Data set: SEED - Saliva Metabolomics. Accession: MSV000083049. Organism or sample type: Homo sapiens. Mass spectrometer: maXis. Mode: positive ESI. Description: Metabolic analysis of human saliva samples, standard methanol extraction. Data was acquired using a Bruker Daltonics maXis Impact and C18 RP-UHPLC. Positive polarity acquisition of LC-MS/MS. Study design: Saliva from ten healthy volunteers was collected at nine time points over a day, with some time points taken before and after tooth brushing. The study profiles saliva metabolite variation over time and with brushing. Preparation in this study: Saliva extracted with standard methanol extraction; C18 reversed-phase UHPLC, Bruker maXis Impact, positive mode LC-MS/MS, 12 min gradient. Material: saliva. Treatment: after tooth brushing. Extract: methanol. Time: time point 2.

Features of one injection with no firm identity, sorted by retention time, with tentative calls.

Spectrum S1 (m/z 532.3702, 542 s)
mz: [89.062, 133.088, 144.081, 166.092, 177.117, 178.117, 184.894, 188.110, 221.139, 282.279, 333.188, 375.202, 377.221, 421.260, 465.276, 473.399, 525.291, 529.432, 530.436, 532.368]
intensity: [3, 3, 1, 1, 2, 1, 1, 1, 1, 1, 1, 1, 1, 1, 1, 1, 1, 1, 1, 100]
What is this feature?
The ion is C24H54NO11+. A better scan would help confirm this.

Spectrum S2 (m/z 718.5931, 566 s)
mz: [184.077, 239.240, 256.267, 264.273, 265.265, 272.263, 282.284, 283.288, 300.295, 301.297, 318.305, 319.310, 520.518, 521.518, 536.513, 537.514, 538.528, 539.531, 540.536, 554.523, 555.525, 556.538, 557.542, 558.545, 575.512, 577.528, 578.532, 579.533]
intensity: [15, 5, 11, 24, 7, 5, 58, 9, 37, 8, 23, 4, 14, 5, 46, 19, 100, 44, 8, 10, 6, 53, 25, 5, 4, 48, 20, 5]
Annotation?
Losses from the precursor: C6H10O5 to 556.538, C6H12O6 to 538.528. No formula scored well. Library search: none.

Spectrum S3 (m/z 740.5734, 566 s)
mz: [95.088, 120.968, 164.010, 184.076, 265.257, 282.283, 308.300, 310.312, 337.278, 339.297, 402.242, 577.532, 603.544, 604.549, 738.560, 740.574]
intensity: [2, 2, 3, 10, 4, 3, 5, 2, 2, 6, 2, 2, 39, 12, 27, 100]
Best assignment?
Candidate ion formulas, none certain: C39H84NO7P2+ 0.23. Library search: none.

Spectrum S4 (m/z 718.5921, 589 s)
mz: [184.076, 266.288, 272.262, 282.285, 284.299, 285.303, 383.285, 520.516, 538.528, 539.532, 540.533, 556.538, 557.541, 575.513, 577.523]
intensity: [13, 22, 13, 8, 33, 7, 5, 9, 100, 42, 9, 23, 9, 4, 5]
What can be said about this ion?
Losses from the precursor: C6H10O5 to 556.538, C6H12O6 to 538.528. No formula scored well. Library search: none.

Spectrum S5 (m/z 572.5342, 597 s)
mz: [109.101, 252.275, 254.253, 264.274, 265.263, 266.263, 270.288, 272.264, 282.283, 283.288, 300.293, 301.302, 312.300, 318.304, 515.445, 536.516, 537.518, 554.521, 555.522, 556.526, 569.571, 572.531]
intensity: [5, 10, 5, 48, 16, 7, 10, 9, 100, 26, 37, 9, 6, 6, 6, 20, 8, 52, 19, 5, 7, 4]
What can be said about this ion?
Losses from the precursor: H2O to 554.521. Small ions: 109.101 C8H13+. No formula scored well. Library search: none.

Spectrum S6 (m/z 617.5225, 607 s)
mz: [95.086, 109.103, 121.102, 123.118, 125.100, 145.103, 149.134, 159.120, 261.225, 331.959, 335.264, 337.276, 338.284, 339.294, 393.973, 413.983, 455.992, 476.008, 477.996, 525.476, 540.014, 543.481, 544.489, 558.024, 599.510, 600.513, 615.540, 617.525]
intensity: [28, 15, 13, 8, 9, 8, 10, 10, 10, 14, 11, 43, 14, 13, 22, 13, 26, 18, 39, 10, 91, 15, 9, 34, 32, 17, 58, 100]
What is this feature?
Losses from the precursor: H2O to 599.510. Small ions: 95.086 C7H11+. No formula scored well. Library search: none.

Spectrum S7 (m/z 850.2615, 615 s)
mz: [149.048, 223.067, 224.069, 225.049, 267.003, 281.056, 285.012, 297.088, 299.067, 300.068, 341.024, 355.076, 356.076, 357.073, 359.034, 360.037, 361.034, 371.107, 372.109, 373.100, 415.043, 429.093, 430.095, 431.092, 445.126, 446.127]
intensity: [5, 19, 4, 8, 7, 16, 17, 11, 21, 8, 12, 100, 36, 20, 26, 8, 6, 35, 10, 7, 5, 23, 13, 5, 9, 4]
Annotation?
Likely siloxane background ion.

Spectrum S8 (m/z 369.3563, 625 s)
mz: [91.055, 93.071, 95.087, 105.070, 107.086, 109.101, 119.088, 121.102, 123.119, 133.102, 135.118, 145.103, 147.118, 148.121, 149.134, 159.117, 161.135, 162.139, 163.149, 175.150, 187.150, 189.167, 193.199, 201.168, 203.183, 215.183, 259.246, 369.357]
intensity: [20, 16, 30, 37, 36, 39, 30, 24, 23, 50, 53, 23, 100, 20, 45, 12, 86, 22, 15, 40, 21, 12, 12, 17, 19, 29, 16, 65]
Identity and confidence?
Small ions: 159.117 C12H15+, 109.101 C8H13+, 107.086 C8H11+, 105.070 C8H9+, 93.071 C7H9+. No formula scored well. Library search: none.

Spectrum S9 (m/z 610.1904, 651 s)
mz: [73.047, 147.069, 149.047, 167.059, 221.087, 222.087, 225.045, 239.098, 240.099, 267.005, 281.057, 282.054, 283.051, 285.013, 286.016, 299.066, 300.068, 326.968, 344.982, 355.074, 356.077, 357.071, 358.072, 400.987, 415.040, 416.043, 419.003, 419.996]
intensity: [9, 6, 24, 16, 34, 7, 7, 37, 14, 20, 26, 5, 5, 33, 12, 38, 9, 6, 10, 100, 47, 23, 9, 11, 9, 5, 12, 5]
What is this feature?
Likely siloxane background ion.

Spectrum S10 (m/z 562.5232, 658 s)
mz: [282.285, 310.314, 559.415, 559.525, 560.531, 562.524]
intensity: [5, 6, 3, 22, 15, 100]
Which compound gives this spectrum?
Likely inorganic or metal-containing ion.
